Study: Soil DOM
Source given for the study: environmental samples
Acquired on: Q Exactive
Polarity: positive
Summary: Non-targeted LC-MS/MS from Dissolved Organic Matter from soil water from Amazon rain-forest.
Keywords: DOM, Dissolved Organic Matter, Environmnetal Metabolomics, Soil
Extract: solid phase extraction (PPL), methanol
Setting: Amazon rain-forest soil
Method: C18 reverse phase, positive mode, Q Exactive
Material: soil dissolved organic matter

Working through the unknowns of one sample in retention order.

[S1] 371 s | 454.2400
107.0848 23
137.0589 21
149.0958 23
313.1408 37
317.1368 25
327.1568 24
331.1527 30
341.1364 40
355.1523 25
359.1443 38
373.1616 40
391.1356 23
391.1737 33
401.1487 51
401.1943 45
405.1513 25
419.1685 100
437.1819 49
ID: Likely formula C23H32O8 ([M+NH4]+, ion C23H36NO8+).

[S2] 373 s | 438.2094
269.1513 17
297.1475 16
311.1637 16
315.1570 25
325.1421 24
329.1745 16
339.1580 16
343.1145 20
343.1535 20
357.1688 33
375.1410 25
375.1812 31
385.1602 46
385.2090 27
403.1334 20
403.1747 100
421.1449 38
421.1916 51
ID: Ion formula C22H32NO8+; adduct and structure open.

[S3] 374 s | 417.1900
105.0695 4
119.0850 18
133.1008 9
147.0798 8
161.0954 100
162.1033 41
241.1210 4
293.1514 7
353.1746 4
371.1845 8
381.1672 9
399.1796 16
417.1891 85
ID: Tentative composition C23H29O7+. May be an in-source fragment. Estimated probability 0.59.
Fragment ions: 105.0695 C8H9+; 119.0850 C9H11+; 133.1008 C10H13+; 147.0798 C10H11O+; 161.0954 C11H13O+; 162.1033 C11H14O+•; 241.1210 C16H17O2+; 293.1514 C20H21O2+; 371.1845 C22H27O5+ (loss of CH2O2); 381.1672 C23H25O5+ (loss of 2 H2O); 399.1796 C23H27O6+ (loss of H2O); 417.1891 C23H29O7+ (precursor)

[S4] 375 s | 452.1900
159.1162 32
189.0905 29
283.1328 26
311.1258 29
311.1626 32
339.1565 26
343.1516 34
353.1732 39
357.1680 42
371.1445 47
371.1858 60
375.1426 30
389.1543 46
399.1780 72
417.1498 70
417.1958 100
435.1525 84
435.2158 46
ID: Tentative composition C22H30NO9+. This scan alone may not settle the call.

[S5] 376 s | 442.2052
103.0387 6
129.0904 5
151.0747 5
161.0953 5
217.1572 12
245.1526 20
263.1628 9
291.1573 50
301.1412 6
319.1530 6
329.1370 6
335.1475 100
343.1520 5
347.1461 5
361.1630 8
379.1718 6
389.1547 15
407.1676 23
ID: Likely formula C21H28O9 ([M+NH4]+, ion C21H32NO9+). Estimated probability 0.80.
Fragment ions: 103.0387 C4H7O3+; 129.0904 C7H13O2+; 151.0747 C9H11O2+; 161.0953 C11H13O+; 217.1572 C15H21O+; 245.1526 C16H21O2+; 263.1628 C16H23O3+; 291.1573 C17H23O4+; 301.1412 C18H21O4+; 319.1530 C18H23O5+; 329.1370 C19H21O5+; 335.1475 C18H23O6+; 343.1520 C20H23O5+ (loss of CH9NO4); 361.1630 C20H25O6+ (loss of CH7NO3); 407.1676 C21H27O8+ (loss of H2O + NH3)

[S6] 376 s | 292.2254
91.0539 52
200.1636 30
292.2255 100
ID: Likely formula C18H30NO2 ([M]+, ion C18H30NO2+). Estimated probability 0.86.
Candidates, with the chance of each: C[N+](C)(CCCCCCCCC(=O)O)Cc1ccccc1 as [M]+ (in silico), p=0.16; 11-(benzylamino)undecanoic acid, O=C(O)CCCCCCCCCCNCc1ccccc1 as [M+H]+, p=0.04; not listed, p=0.80
Fragment ions: 91.0539 C7H7+; 200.1636 C11H22NO2+ (loss of C7H8); 292.2255 C18H30NO2+ (precursor)

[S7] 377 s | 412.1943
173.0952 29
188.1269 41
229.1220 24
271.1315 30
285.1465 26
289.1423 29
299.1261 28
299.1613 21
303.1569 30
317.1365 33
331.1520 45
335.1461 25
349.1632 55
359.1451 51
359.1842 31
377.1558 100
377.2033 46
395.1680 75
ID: Ion formula C20H30NO8+; adduct and structure open. This scan alone may not settle the call. Estimated probability 0.97.
Fragment ions: 173.0952 C12H13O+; 188.1269 C9H18NO3+; 229.1220 C15H17O2+; 271.1315 C17H19O3+; 285.1465 C18H21O3+; 289.1423 C17H21O4+; 299.1261 C18H19O4+; 303.1569 C18H23O4+; 317.1365 C18H21O5+ (loss of C2H9NO3); 331.1520 C19H23O5+ (loss of CH7NO3); 349.1632 C19H25O6+ (loss of CH5NO2); 395.1680 C20H27O8+ (loss of NH3)

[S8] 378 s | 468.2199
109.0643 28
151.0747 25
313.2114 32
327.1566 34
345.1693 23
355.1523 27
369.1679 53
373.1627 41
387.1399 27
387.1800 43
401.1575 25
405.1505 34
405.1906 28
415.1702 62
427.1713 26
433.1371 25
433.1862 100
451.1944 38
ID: Likely formula C23H30O9 ([M+NH4]+, ion C23H34NO9+). This scan alone may not settle the call. Estimated probability 0.92.
Fragment ions: 109.0643 C7H9O+; 151.0747 C9H11O2+; 327.1566 C20H23O4+; 355.1523 C21H23O5+; 369.1679 C22H25O5+ (loss of CH9NO4); 373.1627 C21H25O6+ (loss of C2H9NO3); 401.1575 C22H25O7+ (loss of CH9NO2); 451.1944 C23H31O9+ (loss of NH3)

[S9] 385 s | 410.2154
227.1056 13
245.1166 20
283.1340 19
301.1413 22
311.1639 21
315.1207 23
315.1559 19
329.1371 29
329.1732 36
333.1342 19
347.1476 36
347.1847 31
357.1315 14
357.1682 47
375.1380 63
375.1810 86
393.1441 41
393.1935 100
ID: Ion formula C21H32NO7+; adduct and structure open. This scan alone may not settle the call.

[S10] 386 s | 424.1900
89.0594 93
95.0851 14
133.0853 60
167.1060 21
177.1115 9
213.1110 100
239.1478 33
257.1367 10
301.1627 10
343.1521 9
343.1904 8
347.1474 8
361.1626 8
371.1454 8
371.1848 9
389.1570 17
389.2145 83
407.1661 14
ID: Small ions: 167.1060 C10H15O2+, 133.0853 C6H13O3+, 95.0851 C7H11+, 89.0594 C4H9O2+. Often a marker: 133.0853 (polyethylene glycol unit), 89.0594 (polyethylene glycol unit); isomers are possible. No confident formula. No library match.

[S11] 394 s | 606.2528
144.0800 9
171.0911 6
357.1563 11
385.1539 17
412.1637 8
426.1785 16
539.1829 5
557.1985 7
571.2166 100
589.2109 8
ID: Neutral losses: H2O + NH3 to 571.2166. Small ions: 171.0911 C11H11N2+, 144.0800 C10H10N+. No confident formula. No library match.

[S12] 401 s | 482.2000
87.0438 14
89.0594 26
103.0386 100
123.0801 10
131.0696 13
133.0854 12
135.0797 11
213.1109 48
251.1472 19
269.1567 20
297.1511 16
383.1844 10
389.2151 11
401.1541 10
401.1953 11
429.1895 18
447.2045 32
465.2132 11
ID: Small ions: 135.0797 C9H11O+, 133.0854 C6H13O3+, 131.0696 C6H11O3+, 123.0801 C8H11O+, 103.0386 C4H7O3+, 89.0594 C4H9O2+, 87.0438 C4H7O2+. Often a marker: 89.0594 (polyethylene glycol unit); isomers are possible. No confident formula. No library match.

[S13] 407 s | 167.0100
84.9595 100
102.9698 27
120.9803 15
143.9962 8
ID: Probably not a sample metabolite as such: calcium adduct ion, CaC3H8N2O2Na+. Estimated probability 0.86.

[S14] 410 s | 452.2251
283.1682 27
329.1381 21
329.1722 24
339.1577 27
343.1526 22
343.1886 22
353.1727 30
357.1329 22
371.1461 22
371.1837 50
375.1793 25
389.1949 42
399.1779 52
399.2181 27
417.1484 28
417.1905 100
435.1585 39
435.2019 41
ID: Likely formula C23H30O8 ([M+NH4]+, ion C23H34NO8+). Estimated probability 0.93.
Fragment ions: 283.1682 C19H23O2+; 329.1722 C20H25O4+; 339.1577 C21H23O4+; 343.1526 C20H23O5+; 343.1886 C21H27O4+; 353.1727 C22H25O4+ (loss of CH9NO4); 371.1461 C21H23O6+ (loss of C2H11NO2); 371.1837 C22H27O5+ (loss of CH7NO3); 375.1793 C21H27O6+ (loss of C2H7NO2); 389.1949 C22H29O6+ (loss of CH5NO2); 399.1779 C23H27O6+ (loss of 2 H2O + NH3)

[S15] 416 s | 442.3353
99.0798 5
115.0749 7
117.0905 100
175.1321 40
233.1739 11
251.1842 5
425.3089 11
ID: Likely PPG (7), CC(O)COC(C)COC(C)COC(C)COC(C)COC(C)COC(C)CO (C21H44O8, [M+NH4]+). Estimated probability 0.75.
Candidates for C21H44O8 [M+NH4]+, with the chance of each: PPG (7), CC(O)COC(C)COC(C)COC(C)COC(C)COC(C)COC(C)CO, p=0.75; CC(O)COCC(C)OCC(C)OCC(C)OCC(C)OCC(C)OCC(C)O, p=0.04; not listed, p=0.21
Fragment ions: 99.0798 C6H11O+; 115.0749 C6H11O2+; 117.0905 C6H13O2+; 175.1321 C9H19O3+; 233.1739 C12H25O4+; 251.1842 C12H27O5+; 425.3089 C21H45O8+ (loss of NH3)

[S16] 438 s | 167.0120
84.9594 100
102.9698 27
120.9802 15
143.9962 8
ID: Likely inorganic or metal-containing ion. Estimated probability 0.80.

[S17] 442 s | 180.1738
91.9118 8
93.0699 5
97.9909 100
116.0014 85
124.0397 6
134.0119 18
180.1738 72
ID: Tentative composition C12H22N+. May be an in-source fragment. Much of the strong signal is not assigned to this ion.

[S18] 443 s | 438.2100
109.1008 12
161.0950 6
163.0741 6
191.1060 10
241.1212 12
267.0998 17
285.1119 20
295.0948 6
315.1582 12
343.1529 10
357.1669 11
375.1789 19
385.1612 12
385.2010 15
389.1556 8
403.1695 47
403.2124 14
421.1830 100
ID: Likely formula C22H28O8 ([M+NH4]+, ion C22H32NO8+). Estimated probability 0.81.
Fragment ions: 109.1008 C8H13+; 161.0950 C11H13O+; 163.0741 C10H11O2+; 191.1060 C12H15O2+; 241.1212 C16H17O2+; 315.1582 C19H23O4+; 343.1529 C20H23O5+ (loss of C2H9NO3); 357.1669 C21H25O5+ (loss of CH7NO3); 375.1789 C21H27O6+ (loss of CH5NO2); 421.1830 C22H29O8+ (loss of NH3)

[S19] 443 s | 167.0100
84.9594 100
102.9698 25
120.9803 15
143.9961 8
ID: Probably not a sample metabolite as such: calcium adduct ion, CaC3H8N2O2Na+. Estimated probability 0.86.

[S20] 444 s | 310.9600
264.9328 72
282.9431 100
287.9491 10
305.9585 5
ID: Likely inorganic or metal-containing ion. Estimated probability 0.80.

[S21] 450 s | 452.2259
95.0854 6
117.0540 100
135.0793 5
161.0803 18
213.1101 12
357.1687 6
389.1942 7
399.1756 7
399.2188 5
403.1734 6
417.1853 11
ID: Likely formula C23H30O8 ([M+NH4]+, ion C23H34NO8+). Estimated probability 0.82.
Fragment ions: 95.0854 C7H11+; 117.0540 C5H9O3+; 135.0793 C9H11O+; 161.0803 C7H13O4+; 357.1687 C21H25O5+ (loss of C2H9NO3); 389.1942 C22H29O6+ (loss of CH5NO2); 403.1734 C22H27O7+ (loss of CH7NO)

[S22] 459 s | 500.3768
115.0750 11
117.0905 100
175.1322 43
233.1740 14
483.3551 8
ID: Likely PPG (8), CC(O)COC(C)COC(C)COC(C)COC(C)COC(C)COC(C)COC(C)CO (C24H50O9, [M+NH4]+). Estimated probability 0.77.
Candidates for C24H50O9 [M+NH4]+, with the chance of each: PPG (8), CC(O)COC(C)COC(C)COC(C)COC(C)COC(C)COC(C)COC(C)CO, p=0.77; OCCCOCCCOCCCOCCCOCCCOCCCOCCCOCCCO, p=0.05; CC(O)COC(C)COC(C)COC(C)COCC(C)OCC(C)OCC(C)OCC(C)O, p=0.04; not listed, p=0.14
Fragment ions: 115.0750 C6H11O2+; 117.0905 C6H13O2+; 175.1322 C9H19O3+; 233.1740 C12H25O4+

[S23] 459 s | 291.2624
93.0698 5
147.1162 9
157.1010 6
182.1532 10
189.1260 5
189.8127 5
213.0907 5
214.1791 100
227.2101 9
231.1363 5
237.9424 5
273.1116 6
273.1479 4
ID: Ranked ion formulas (unconfirmed): C15H35N2O3+ (score 0.35, explains 53%). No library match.

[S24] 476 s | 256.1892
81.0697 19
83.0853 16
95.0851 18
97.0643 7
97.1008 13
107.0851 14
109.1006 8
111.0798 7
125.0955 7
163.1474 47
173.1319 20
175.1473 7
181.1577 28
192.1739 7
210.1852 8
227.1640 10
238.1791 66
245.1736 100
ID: Ion formula C14H26NO3+; adduct and structure open. Estimated probability 1.00.
Fragment ions: 81.0697 C6H9+; 83.0853 C6H11+; 95.0851 C7H11+; 97.0643 C6H9O+; 97.1008 C7H13+; 107.0851 C8H11+; 109.1006 C8H13+; 111.0798 C7H11O+; 125.0955 C8H13O+; 163.1474 C12H19+ (loss of C2H7NO3); 173.1319 C13H17+ (loss of CH9NO3); 175.1473 C13H19+ (loss of CH7NO3); 181.1577 C12H21O+ (loss of C2H5NO2); 192.1739 C13H22N+ (loss of CH2O2 + H2O); 210.1852 C13H24NO+ (loss of CH2O2); 227.1640 C13H23O3+ (loss of CH3N); 238.1791 C14H24NO2+ (loss of H2O)

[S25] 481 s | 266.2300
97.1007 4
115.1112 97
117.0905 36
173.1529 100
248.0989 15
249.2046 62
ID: Likely Tri(propylene glycol) butyl ether, CCCCOCC(C)OCC(C)OCC(C)O (C13H28O4, [M+NH4]+). Estimated probability 0.71.
Candidates for C13H28O4 [M+NH4]+, with the chance of each: Tri(propylene glycol) butyl ether, CCCCOCC(C)OCC(C)OCC(C)O, p=0.71; 3-[3-(3-butoxypropoxy)propoxy]propan-1-ol, CCCCOCCCOCCCOCCCO, p=0.08; not listed, p=0.21
Fragment ions: 97.1007 C7H13+; 115.1112 C7H15O+ from *C(C)COCCCC; 117.0905 C6H13O2+ from *CC(C)OCC(C)O; 173.1529 C10H21O2+ from *C(C)COC(C)COCCCC; 249.2046 C13H29O4+ (loss of NH3)
